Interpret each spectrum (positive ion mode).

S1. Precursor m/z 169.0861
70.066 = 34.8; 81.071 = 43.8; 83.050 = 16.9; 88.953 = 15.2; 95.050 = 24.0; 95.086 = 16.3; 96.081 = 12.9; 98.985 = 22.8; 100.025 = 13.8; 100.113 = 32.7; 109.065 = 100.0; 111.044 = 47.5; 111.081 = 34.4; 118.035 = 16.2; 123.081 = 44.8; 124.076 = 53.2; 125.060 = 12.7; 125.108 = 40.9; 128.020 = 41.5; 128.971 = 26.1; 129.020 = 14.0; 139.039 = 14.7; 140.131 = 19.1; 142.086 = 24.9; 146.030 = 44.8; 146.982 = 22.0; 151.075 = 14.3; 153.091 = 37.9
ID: Neutral losses: H2O to 151.075, CH2O2 to 123.081, C2H4O2 to 109.065, C2H2O3 to 95.086. Small ions: 139.039 C7H7O3+, 125.060 C7H9O2+, 124.076 C7H10NO+, 123.081 C8H11O+, 111.081 C7H11O+, 111.044 C6H7O2+, 109.065 C7H9O+, 96.081 C6H10N+, 95.086 C7H11+, 95.050 C6H7O+, 83.050 C5H7O+, 81.071 C6H9+. No formula scored well. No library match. Elutes at 0.6 min.

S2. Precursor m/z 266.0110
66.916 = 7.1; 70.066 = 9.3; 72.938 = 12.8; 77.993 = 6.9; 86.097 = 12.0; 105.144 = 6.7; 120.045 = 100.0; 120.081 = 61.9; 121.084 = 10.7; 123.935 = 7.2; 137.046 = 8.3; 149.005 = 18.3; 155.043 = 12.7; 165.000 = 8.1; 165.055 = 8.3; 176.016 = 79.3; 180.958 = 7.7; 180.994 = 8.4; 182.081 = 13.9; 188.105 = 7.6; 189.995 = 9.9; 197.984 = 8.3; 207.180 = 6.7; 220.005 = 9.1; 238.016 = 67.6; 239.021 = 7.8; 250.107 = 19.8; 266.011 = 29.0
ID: Reads as iron adduct ion (FeC10H12NO4+). Confidence 0.66. Elutes at 0.5 min.

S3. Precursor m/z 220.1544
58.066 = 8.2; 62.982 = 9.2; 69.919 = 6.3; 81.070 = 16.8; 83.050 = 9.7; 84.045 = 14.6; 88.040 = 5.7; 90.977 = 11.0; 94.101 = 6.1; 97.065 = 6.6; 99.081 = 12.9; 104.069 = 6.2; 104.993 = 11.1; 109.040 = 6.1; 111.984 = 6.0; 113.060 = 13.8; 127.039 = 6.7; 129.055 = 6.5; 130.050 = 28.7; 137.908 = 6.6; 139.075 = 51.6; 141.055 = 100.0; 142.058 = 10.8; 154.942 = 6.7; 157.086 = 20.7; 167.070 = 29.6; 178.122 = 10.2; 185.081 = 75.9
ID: Ion C10H22NO4+, likely [M+NH4]+ of C10H18O4; structure open. Some main peaks are unassigned, so the spectrum may be mixed. Elutes at 0.9 min.

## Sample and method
Organism: Homo sapiens
Instrument: Q Exactive
Study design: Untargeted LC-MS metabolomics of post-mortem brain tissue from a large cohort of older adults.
This injection: material: brain tissue
Title: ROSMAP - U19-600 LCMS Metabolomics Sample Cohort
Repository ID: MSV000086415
